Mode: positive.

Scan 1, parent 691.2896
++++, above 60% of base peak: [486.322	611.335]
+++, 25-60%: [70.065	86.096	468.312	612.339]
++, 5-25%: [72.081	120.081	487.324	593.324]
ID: Losses from the precursor: SO3 to 611.335. Low-mass fragments fit 120.081 C8H10N+, 86.096 C5H12N+, 72.081 C4H10N+, 70.065 C4H8N+. Often a marker: 120.081 (phenylalanine immonium), 86.096 (leucine or isoleucine immonium), 70.065 (proline immonium); isomers are possible. Eluted at 163 s.

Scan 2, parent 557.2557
++++, above 60% of base peak: [126.022]
+++, 25-60%: [86.096 [C5H12N+]	279.231 [C18H31O2+]	348.221]
++, 5-25%: [70.065 [C4H8N+]	166.053 [C11H6N2+•]	376.215	386.236 [C16H36NO9+ (loss of C6H5NO5)]	404.246	432.243 [C17H38NO11+ (loss of C5H3NO3)]]
ID: Tentative composition C22H41N2O14+. The call may need more than this one scan. Estimated probability 0.63. Eluted at 200 s.

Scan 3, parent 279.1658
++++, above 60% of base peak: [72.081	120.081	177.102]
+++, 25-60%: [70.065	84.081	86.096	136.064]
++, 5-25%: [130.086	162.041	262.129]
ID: Low-mass fragments fit 120.081 C8H10N+, 86.096 C5H12N+, 84.081 C5H10N+, 72.081 C4H10N+, 70.065 C4H8N+. Often a marker: 120.081 (phenylalanine immonium), 86.096 (leucine or isoleucine immonium), 84.081 (lysine or pipecolate immonium); isomers are possible. Eluted at 68 s.

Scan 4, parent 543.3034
++++, above 60% of base peak: [70.065 [C4H8N+]	86.096 [C5H12N+]]
+++, 25-60%: [72.081 [C4H10N+]	229.155 [C11H21N2O3+]]
++, 5-25%: [84.045 [C4H6NO+]	129.102 [C6H13N2O+]	136.076 [C8H10NO+]	187.110 [C11H13N3+•]	200.139 [C9H18N3O2+]	228.134 [C10H18N3O3+]]
ID: Tentative composition C25H43N4O9+. This ion alone may not settle the call. Estimated probability 0.69. Eluted at 136 s.

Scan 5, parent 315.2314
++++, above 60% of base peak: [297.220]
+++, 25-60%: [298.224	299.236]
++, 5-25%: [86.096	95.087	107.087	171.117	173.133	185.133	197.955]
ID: Losses from the precursor: H2O to 297.220. Low-mass fragments fit 173.133 C13H17+, 171.117 C13H15+, 95.087 C7H11+, 86.096 C5H12N+. Often a marker: 86.096 (leucine or isoleucine immonium); isomers are possible. Eluted at 214 s.

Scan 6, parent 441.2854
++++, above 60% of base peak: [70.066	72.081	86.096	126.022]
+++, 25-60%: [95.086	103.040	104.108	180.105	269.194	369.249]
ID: Low-mass fragments fit 104.108 C5H14NO+, 95.086 C7H11+, 86.096 C5H12N+, 72.081 C4H10N+, 70.066 C4H8N+. Often a marker: 104.108 (choline), 86.096 (leucine or isoleucine immonium), 70.066 (proline immonium); isomers are possible. Eluted at 181 s.

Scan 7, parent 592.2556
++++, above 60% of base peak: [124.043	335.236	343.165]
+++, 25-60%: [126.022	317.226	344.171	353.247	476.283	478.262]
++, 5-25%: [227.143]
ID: Candidate ion formulas, none certain: C28H43NNaO9S+ (100% of fragment height). Eluted at 211 s.

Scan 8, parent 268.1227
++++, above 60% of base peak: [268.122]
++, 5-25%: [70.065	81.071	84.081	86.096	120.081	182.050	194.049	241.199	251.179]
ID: Low-mass fragments fit 120.081 C8H10N+, 86.096 C5H12N+, 84.081 C5H10N+, 81.071 C6H9+, 70.065 C4H8N+. Often a marker: 120.081 (phenylalanine immonium), 86.096 (leucine or isoleucine immonium), 84.081 (lysine or pipecolate immonium); isomers are possible. Eluted at 158 s.

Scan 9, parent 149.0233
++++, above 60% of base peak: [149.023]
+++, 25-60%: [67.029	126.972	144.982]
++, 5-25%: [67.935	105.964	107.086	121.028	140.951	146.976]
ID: Tentative composition C8H5O3+. A better scan would help confirm this. Some main peaks are unassigned, so the spectrum may be mixed. Eluted at 4 s.

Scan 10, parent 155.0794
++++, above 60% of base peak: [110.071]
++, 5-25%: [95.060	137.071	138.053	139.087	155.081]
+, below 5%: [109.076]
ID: Tentative composition C5H12N2NaO2+. May be an in-source fragment. Eluted at 20 s.

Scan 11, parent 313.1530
++++, above 60% of base peak: [120.081 [C8H10N+ (loss of C10H11NO3)]]
+++, 25-60%: [234.149]
++, 5-25%: [70.065 [C4H8N+]	86.096 [C5H12N+]	121.084	142.123 [C8H16NO+ (loss of C10H5NO2)]	166.086 [C9H12NO2+ (loss of C9H9NO)]	204.138 [C13H18NO+ (loss of C5H3NO2)]	216.138 [C14H18NO+ (loss of C4H3NO2)]]
+, below 5%: [232.133 [C14H18NO2+ (loss of C4H3NO)]]
ID: Tentatively Phe-Phe, NC(Cc1ccccc1)C(=O)NC(Cc1ccccc1)C(=O)O or a related isomer (C18H20N2O3, [M+H]+). Likely class: Carboxylic acids and derivatives. Estimated probability 0.67. Eluted at 156 s.
Structure candidates for C18H20N2O3 [M+H]+, most likely first: Phe-Phe, NC(Cc1ccccc1)C(=O)NC(Cc1ccccc1)C(=O)O: 67%; other: 33%

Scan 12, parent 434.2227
++++, above 60% of base peak: [137.046 [C5H5N4O+]	253.093 [C9H17O8+ (loss of C8H15N5)]	434.225 [C17H32N5O8+ precursor]]
+++, 25-60%: [70.065 [C4H8N+]]
++, 5-25%: [72.081 [C4H10N+]	112.087 [C5H10N3+]	232.122 [C13H16N2O2+•]	272.171 [C11H22N5O3+ (loss of C6H10O5)]	337.171 [C12H25N4O7+ (loss of C5H7NO)]	398.203 [C17H28N5O6+ (loss of 2 H2O)]]
ID: Likely formula C17H31N5O8 ([M+H]+, ion C17H32N5O8+). Likely class: Carboxylic acids and derivatives. A better scan would help confirm this. Estimated probability 0.83. Eluted at 26 s.

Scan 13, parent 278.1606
++++, above 60% of base peak: [150.058	214.144 [C11H20NO3+ (loss of CH2O2 + H2O)]	242.138 [C12H20NO4+ (loss of 2 H2O)]	260.149 [C12H22NO5+ (loss of H2O)]]
+++, 25-60%: [70.065 [C4H8N+]	84.081 [C5H10N+ (loss of C7H14O6)]	86.096 [C5H12N+ (loss of C7H12O6)]	104.053	128.071 [C6H10NO2+ (loss of C6H14O4)]	133.032]
ID: Tentative composition C12H24NO6+. Estimated probability 0.54. Eluted at 35 s.

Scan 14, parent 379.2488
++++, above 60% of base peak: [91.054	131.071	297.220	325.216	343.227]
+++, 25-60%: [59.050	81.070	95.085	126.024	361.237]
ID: Losses from the precursor: H2O to 361.237, 2 H2O to 343.227, 3 H2O to 325.216. Low-mass fragments fit 95.085 C7H11+, 91.054 C7H7+, 81.070 C6H9+, 59.050 C3H7O+. Often a marker: 91.054 (benzyl or tropylium); isomers are possible. Eluted at 202 s.

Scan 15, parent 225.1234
++++, above 60% of base peak: [134.096 [C9H12N+ (loss of C2H5NO3)]	161.107 [C10H13N2+ (loss of CH2O2 + H2O)]]
+++, 25-60%: [84.081 [C5H10N+ (loss of C6H7NO3)]	86.096 [C5H12N+ (loss of C6H5NO3)]]
++, 5-25%: [70.065 [C4H8N+ (loss of C7H9NO3)]	84.045 [C4H6NO+ (loss of C7H11NO2)]	120.081 [C8H10N+ (loss of C3H7NO3)]	130.088	162.111	197.132]
ID: Likely formula C11H16N2O3 ([M+H]+, ion C11H17N2O3+). A better scan would help confirm this. Estimated probability 0.75. Eluted at 93 s.
Structure candidates for C11H16N2O3 [M+H]+, most likely first: 2-amino-6-(2-formylpyrrol-1-yl)hexanoic acid, NC(CCCCn1cccc1C=O)C(=O)O: 16%; O=CNC(CCCCn1cccc1)C(=O)O (in silico): 4%; other: 80%

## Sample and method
Organism or sample type: Mus musculus
Mass spectrometer: Q-Exactive
Preparation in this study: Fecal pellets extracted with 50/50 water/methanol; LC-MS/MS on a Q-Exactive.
Run details: genotype: LDLR knockout; treatment: room air control; cage: 12; extract: 50/50 water/methanol; latitude and longitude as deposited: 32.84 N, 117.26 W; material: feces; time: collection 8; medium: high-fat diet; setting: On counter; dose: 4 weeks
Dataset: Mouse Fecal Metabolites
